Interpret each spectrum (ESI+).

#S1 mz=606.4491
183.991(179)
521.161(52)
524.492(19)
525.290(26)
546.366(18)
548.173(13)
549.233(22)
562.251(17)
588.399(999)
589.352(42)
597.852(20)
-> Composition C32H65NO7P+; not identified further. This scan alone may not settle the call. Some main peaks are unassigned, so the spectrum may be mixed. Eluted at 811 s.

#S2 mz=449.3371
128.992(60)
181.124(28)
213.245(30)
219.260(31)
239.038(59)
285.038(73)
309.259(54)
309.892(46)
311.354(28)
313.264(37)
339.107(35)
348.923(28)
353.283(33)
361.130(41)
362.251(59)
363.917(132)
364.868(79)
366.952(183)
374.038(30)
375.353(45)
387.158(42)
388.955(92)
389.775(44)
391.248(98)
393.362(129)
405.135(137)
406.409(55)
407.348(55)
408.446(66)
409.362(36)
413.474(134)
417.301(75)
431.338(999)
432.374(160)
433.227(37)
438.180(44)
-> Ion formula probably C26H45N2O4+. This scan alone may not settle the call. Some main peaks are unassigned, so the spectrum may be mixed. Eluted at 816 s.

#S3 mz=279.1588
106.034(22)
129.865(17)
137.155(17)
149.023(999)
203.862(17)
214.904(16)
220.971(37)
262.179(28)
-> Ion C16H23O4+, likely [M+H]+ of C16H22O4; structure open. Likely class: Benzene and substituted derivatives. (p = 0.97). Eluted at 818 s.
Peak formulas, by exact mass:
- 149.023 C8H5O3+ (C8H18O lost)
Chance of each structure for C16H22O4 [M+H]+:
- 0.30 Dibutyl phthalate, CCCCOC(=O)c1ccccc1C(=O)OCCCC
- 0.11 Diisobutyl phthalate, CC(C)COC(=O)c1ccccc1C(=O)OCC(C)C
- 0.07 MEHP, CCCCC(CC)COC(=O)c1ccccc1C(=O)O
- 0.05 Octyl hydrogen phthalate, CCCCCCCCOC(=O)c1ccccc1C(=O)O
- 0.47 something else

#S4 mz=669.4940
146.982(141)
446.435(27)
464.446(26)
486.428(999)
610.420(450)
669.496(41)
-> A weak lead: SM 30:1;O2, C35H71N2O6P, [M+Na]+. (p = 0.54). Eluted at 819 s.
Peak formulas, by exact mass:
- 146.982 C2H5NaO4P+
- 610.420 C32H62NNaO6P+ (C3H9N lost)
- 669.496 C35H71N2NaO6P+ precursor

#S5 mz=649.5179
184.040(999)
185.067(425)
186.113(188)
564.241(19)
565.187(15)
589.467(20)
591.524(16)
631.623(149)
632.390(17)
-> Ion formula probably C35H72N2O6P+. What was isolated is the M+2 isotope of that ion. Eluted at 821 s.

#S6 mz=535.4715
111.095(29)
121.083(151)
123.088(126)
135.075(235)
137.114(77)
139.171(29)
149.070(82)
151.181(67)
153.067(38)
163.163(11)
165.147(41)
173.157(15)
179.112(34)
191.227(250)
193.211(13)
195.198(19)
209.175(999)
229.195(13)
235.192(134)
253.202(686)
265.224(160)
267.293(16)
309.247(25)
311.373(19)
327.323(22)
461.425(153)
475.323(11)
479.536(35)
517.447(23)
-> Ion formula probably C34H63O4+. This scan alone may not settle the call. Some main peaks are unassigned, so the spectrum may be mixed. Eluted at 829 s.

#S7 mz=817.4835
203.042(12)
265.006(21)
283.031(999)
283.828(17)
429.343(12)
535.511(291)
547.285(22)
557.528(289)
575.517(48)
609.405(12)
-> Ion formula probably C40H75NaO13P+. This scan alone may not settle the call. (p = 0.70). Eluted at 831 s.

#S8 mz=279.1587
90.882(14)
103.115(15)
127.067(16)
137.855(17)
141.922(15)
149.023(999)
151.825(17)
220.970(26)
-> Ion C16H23O4+, likely [M+H]+ of C16H22O4; structure open. (p = 0.75). Eluted at 847 s.
Peak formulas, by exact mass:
- 149.023 C8H5O3+ (C8H18O lost)
Chance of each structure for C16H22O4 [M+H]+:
- 0.29 Dibutyl phthalate, CCCCOC(=O)c1ccccc1C(=O)OCCCC
- 0.08 Diisobutyl phthalate, CC(C)COC(=O)c1ccccc1C(=O)OCC(C)C
- 0.06 Octyl hydrogen phthalate, CCCCCCCCOC(=O)c1ccccc1C(=O)O
- 0.57 something else

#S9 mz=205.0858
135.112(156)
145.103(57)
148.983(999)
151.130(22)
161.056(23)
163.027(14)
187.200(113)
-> Ion formula probably C12H13O3+. This scan alone may not settle the call. Some main peaks are unassigned, so the spectrum may be mixed. Eluted at 851 s.

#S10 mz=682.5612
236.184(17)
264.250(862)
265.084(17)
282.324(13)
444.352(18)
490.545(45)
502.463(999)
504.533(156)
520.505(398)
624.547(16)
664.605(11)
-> Composition C40H76NO7+; not identified further. This scan alone may not settle the call. Eluted at 859 s.

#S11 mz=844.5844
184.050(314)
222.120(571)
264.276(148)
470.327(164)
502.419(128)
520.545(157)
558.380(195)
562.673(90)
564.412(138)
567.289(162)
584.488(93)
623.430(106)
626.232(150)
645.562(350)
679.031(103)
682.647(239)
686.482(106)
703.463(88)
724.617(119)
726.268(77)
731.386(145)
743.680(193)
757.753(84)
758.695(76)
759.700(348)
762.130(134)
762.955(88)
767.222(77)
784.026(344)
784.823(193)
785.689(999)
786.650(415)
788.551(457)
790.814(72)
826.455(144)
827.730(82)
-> Ion formula probably C49H83NO8P+. This scan alone may not settle the call. Some main peaks are unassigned, so the spectrum may be mixed. Eluted at 862 s.

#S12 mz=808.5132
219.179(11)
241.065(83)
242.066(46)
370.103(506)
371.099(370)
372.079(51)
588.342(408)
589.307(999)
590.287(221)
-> Ion formula probably C48H69N3NaO6+. What was isolated is the M+2 isotope of that ion. (p = 0.73). Eluted at 868 s.

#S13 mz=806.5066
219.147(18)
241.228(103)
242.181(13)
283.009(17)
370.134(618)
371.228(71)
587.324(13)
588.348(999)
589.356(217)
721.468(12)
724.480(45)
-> Ion formula probably C48H69N3NaO6+. This scan alone may not settle the call. Eluted at 871 s.

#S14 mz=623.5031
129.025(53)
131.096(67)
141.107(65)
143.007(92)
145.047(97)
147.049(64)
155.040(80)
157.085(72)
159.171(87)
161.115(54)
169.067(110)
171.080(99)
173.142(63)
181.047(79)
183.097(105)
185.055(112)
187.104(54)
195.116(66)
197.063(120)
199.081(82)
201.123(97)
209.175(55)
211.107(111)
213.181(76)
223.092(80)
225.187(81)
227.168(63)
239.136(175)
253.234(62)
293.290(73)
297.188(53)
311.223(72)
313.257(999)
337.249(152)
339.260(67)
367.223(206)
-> Composition C41H67O4+; not identified further. This scan alone may not settle the call. Some main peaks are unassigned, so the spectrum may be mixed. Eluted at 879 s.

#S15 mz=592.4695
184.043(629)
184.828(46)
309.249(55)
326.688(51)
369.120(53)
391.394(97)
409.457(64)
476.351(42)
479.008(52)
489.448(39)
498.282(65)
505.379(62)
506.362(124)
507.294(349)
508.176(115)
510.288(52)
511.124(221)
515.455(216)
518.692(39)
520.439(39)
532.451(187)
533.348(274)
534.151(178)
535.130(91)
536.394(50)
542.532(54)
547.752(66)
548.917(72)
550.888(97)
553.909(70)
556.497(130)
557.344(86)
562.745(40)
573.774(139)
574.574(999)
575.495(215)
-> Composition C32H67NO6P+; not identified further. This scan alone may not settle the call. Eluted at 883 s.

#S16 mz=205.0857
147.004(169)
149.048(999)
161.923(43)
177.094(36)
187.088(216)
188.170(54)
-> Ion formula probably C12H13O3+. This scan alone may not settle the call. Some main peaks are unassigned, so the spectrum may be mixed. Eluted at 891 s.

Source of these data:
Organism or sample type: Homo sapiens
Instrument: LTQ Velos ETD
Clinical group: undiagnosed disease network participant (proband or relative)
Material: blood plasma
Method: LC-MS/MS lipidomics positive mode
Data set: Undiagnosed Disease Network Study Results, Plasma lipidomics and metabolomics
